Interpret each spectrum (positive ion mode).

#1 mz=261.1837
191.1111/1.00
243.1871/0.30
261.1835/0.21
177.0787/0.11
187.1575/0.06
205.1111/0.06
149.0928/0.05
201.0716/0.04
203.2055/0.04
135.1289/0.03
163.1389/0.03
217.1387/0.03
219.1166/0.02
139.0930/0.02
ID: Composition C17H25O2+; not identified further. This scan alone may not settle the call. Much of the strong signal is not assigned to this ion. Retention 14.0 min.

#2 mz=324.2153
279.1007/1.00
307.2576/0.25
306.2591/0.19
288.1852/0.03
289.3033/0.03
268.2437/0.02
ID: Best ion formula, uncertain: C18H30NO4+. Much of the strong signal is not assigned to this ion. Retention 14.0 min.

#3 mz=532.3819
133.0855/1.00
277.2153/0.84 C18H29O2+ from *CCOCCOc1ccc(C(C)(C)CC(C)(C)C)cc1
165.0905/0.50 C10H13O2+
233.1892/0.47 C16H25O+ from *CCOc1ccc(C(C)(C)CC(C)(C)C)cc1
403.2313/0.31 C20H35O8+ from *c1ccc(OCCOCCOCCOCCOCCOCCOCCO)cc1
121.0643/0.30 C8H9O+
177.1115/0.27
209.1165/0.25 C12H17O3+
147.0800/0.13 C10H11O+
321.2415/0.12
515.3557/0.12 C28H51O8+
359.2057/0.06 C18H31O7+
315.1789/0.06 C16H27O6+
259.2046/0.06 C18H27O+
221.1377/0.05
191.1058/0.05 C12H15O2+
167.1061/0.04
131.0697/0.03
211.1321/0.03
149.0956/0.03
235.1320/0.02
271.1532/0.02
303.2309/0.02
ID: Likely CC(C)(C)CC(C)(C)c1ccc(OCCOCCOCCOCCOCCOCCOCCO)cc1 (C28H50O8, [M+NH4]+). Class: Benzene and substituted derivatives. Retention 14.0 min.
Chance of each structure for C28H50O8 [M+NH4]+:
CC(C)(C)CC(C)(C)c1ccc(OCCOCCOCCOCCOCCOCCOCCO)cc1 (0.74)
something else (0.26)

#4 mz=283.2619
283.2614/1.00 C18H35O2+ precursor
123.1163/0.47 C9H15+
227.0827/0.37
109.1005/0.36 C8H13+
95.0849/0.31 C7H11+
151.1476/0.27 C11H19+
137.1320/0.26 C10H17+
163.1476/0.21
111.1162/0.20 C8H15+
121.1006/0.19 C9H13+
149.1318/0.19 C11H17+
97.1005/0.18 C7H13+
247.2411/0.17 C18H31+
177.1632/0.16
265.2153/0.15
265.2509/0.14 C18H33O+
135.1163/0.12 C10H15+
191.1793/0.10
161.0957/0.10
165.1635/0.10 C12H21+
139.1115/0.10 C9H15O+
107.0848/0.09 C8H11+
205.1941/0.09 C15H25+
91.0535/0.08 C7H7+
125.0957/0.08 C8H13O+
237.2194/0.08 C16H29O+
149.0588/0.07
141.1275/0.07 C9H17O+
ID: Ion C18H35O2+, likely [M+H]+ of C18H34O2; structure open. Retention 14.0 min.

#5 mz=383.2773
121.0643/1.00 C8H9O+
165.0906/0.48 C10H13O2+
133.0855/0.19
149.0592/0.18 C9H9O2+
233.1894/0.17 C16H25O+ from *CCOc1ccc(C(C)(C)CC(C)(C)C)cc1
147.0799/0.10 C10H11O+
149.0955/0.08 C10H13O+
271.1522/0.08 C14H23O5+ from *c1ccc(OCCOCCOCCOCCO)cc1
119.0487/0.07 C8H7O+
277.2156/0.07 C18H29O2+ from *CCOCCOc1ccc(C(C)(C)CC(C)(C)C)cc1
327.0784/0.06
93.0694/0.06 C7H9+
209.1167/0.06 C12H17O3+
315.2272/0.05
191.1062/0.05 C12H15O2+
338.1955/0.04
135.0800/0.04
163.1109/0.04
95.0849/0.03
121.0288/0.03
205.1212/0.03
219.1373/0.03
233.1514/0.03
347.2533/0.02
109.1004/0.02
177.1260/0.02
175.1113/0.02
365.3210/0.02
ID: Likely Triton X-45(n=4), CC(C)(C)CC(C)(C)c1ccc(OCCOCCOCCOCCO)cc1 (C22H38O5, [M+H]+). Class: Benzene and substituted derivatives. Retention 13.8 min.
Chance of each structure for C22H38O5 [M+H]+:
Triton X-45(n=4), CC(C)(C)CC(C)(C)c1ccc(OCCOCCOCCOCCO)cc1 (0.74)
something else (0.26)

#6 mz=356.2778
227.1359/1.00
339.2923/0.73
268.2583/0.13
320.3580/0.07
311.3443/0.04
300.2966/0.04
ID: Composition C20H38NO4+; not identified further. This scan alone may not settle the call. Much of the strong signal is not assigned to this ion. Retention 14.1 min.

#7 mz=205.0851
177.1264/1.00
135.0798/0.54 C9H11O+
177.0906/0.49 C11H13O2+
205.0864/0.20 C12H13O3+ precursor
149.0952/0.19 C10H13O+
149.1313/0.18
163.1113/0.17
149.0589/0.16 C9H9O2+
107.0481/0.12 C7H7O+
129.0638/0.11
ID: Best ion formula, uncertain: C12H13O3+. Retention 14.0 min.

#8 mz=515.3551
133.0854/1.00
277.2153/0.96 C18H29O2+
233.1892/0.82 C16H25O+
121.0643/0.69 C8H9O+
165.0905/0.64 C10H13O2+
147.0800/0.23 C10H11O+
209.1165/0.18 C12H17O3+
177.1115/0.18
315.1791/0.07 C16H27O6+
149.0956/0.07 C10H13O+
191.1060/0.06 C12H15O2+
403.2314/0.05 C20H35O8+
163.1115/0.04 C11H15O+
259.2049/0.04 C18H27O+
321.2414/0.04
167.1059/0.03
93.0692/0.03
131.0698/0.02
119.0485/0.02
ID: [M+H]+ of C28H50O8; best candidate, uncertain: CC(C)(C)CC(C)(C)c1ccc(OCCOCCOCCOCCOCCOCCOCCO)cc1. Class: Benzene and substituted derivatives. Retention 13.9 min.
Chance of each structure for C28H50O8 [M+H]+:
CC(C)(C)CC(C)(C)c1ccc(OCCOCCOCCOCCOCCOCCOCCO)cc1 (0.67)
CCCCCCCCc1ccc(OCCOCCOCCOCCOCCOCCOCCO)cc1 (0.03)
something else (0.30)

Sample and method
Sample origin: Homo sapiens
Mass spectrometer: LTQ Orbitrap Velos
Preparation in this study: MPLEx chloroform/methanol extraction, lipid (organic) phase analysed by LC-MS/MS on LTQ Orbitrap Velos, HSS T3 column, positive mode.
Sample: treatment: icMERS-CoV infection; material: primary human microvascular endothelial cells; extract: MPLEx chloroform phase (lipids); method: lipidomics, positive mode, HSS T3 column, LTQ Orbitrap Velos; time: 0 h
Project: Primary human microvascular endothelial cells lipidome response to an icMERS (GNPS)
